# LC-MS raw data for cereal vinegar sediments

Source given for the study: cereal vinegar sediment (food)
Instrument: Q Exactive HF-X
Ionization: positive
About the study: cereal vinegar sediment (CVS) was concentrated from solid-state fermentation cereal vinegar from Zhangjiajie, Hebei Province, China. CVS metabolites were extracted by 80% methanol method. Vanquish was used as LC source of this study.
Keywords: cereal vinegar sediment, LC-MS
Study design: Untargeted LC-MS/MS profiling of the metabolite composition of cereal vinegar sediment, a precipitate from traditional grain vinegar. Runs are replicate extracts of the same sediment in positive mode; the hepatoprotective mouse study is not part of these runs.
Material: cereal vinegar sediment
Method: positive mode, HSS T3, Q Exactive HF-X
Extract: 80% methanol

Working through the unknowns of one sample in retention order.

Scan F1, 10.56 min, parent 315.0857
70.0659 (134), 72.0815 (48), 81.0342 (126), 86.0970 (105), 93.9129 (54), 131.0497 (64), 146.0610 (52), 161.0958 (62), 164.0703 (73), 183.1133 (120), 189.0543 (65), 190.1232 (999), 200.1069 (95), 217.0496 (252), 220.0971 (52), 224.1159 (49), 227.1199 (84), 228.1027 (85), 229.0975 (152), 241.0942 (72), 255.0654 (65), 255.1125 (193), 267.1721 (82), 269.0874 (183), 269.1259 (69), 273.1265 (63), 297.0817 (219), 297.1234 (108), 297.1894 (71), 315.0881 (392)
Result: Low-mass fragments fit 86.0970 C5H12N+, 81.0342 C5H5O+, 70.0659 C4H8N+. No confident formula. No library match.

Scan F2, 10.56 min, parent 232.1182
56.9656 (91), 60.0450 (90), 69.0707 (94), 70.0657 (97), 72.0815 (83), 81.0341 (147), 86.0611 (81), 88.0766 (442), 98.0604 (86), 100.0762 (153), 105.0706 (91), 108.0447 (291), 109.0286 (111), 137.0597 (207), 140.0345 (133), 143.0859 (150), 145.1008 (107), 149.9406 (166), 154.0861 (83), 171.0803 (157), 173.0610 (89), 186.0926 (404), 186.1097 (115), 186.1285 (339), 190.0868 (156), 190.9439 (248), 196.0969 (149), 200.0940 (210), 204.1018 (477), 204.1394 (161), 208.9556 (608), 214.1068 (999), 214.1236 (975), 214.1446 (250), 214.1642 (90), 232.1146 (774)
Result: Ion formula probably C10H18NO5+. This spectrum alone may not be enough to confirm it.

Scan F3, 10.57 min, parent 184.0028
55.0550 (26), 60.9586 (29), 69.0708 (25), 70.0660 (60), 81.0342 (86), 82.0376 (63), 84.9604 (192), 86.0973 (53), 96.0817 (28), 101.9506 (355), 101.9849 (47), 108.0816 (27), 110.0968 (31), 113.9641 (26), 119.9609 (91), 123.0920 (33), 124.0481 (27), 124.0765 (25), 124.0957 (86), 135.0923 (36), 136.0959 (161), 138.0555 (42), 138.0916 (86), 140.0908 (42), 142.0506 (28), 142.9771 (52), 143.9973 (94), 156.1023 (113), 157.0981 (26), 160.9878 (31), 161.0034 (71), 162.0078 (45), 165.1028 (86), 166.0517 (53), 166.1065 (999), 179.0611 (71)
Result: No confident formula. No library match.

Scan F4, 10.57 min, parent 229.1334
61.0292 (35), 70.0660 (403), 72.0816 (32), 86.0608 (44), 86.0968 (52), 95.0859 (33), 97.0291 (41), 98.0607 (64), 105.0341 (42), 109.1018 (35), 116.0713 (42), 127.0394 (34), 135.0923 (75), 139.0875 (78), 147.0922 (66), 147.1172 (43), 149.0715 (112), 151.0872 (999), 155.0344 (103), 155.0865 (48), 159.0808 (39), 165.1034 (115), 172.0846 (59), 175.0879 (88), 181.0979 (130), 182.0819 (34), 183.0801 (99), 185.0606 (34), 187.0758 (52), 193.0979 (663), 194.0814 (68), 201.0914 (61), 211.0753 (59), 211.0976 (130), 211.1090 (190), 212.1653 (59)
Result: Mass differences fit C6H6 to 151.0872. Low-mass fragments fit 165.1034 C9H13N2O+, 151.0872 C8H11N2O+, 147.0922 C9H11N2+, 139.0875 C7H11N2O+, 135.0923 C8H11N2+, 98.0607 C5H8NO+, 86.0968 C5H12N+, 70.0660 C4H8N+. No confident formula. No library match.

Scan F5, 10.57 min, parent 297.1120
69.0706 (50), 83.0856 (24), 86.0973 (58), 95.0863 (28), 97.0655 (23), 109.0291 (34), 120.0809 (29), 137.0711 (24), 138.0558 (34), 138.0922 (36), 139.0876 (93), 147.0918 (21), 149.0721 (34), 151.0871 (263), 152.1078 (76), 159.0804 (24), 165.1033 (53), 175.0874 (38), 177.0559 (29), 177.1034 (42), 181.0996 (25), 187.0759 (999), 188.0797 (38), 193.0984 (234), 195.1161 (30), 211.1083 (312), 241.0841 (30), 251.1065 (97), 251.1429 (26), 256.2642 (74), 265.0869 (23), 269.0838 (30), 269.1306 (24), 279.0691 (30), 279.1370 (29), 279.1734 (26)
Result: Ion formula probably C18H17O4+.
Annotated peaks: 187.0759 C12H11O2+; 69.0706 C5H9+

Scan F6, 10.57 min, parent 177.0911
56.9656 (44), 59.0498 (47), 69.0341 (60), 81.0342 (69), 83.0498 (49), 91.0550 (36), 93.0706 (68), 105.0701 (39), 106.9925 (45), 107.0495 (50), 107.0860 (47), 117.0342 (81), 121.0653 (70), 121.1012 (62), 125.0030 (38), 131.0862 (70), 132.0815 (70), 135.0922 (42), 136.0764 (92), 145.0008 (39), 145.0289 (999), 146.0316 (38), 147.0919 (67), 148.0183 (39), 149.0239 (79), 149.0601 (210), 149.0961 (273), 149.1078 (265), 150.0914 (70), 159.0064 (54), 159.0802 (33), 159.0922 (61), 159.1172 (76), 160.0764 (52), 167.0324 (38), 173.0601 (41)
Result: Ion formula probably C11H13O2+.

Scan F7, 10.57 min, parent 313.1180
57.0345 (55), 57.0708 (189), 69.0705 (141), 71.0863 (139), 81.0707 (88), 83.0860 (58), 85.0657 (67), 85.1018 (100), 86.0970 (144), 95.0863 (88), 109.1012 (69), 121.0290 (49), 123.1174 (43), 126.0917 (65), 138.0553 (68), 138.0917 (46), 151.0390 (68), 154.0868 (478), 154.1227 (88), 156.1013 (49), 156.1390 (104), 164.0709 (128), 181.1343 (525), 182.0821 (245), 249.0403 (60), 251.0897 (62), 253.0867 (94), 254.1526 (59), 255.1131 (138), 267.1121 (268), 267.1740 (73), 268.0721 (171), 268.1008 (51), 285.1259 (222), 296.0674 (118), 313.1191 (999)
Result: Composition C17H17N2O4+; not identified further. Another ion of the same compound would help confirm this.
Annotated peaks: 313.1191 precursor; 255.1131 C15H15N2O2+ (loss of C2H2O2); 253.0867 C16H13O3+ (loss of CH4N2O); 182.0821 C9H12NO3+; 164.0709 C9H10NO2+; 154.0868 C8H12NO2+; 151.0390 C8H7O3+; 138.0917 C8H12NO+; 138.0553 C7H8NO2+; 126.0917 C7H12NO+; 121.0290 C7H5O2+; 95.0863 C7H11+; 85.0657 C5H9O+; 83.0860 C6H11+; 81.0707 C6H9+; 71.0863 C5H11+; 69.0705 C5H9+; 57.0708 C4H9+; 57.0345 C3H5O+

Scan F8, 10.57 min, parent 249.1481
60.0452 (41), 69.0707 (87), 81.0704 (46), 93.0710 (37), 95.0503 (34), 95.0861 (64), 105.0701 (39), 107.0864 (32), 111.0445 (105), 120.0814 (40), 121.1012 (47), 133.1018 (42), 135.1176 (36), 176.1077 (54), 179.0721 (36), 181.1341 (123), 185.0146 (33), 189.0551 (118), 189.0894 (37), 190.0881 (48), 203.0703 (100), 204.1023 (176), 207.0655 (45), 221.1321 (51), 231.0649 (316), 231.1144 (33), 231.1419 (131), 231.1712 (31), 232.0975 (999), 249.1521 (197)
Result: Ion formula probably C15H21O3+. This spectrum alone may not be enough to confirm it. Much of the strong signal is not assigned to this ion.
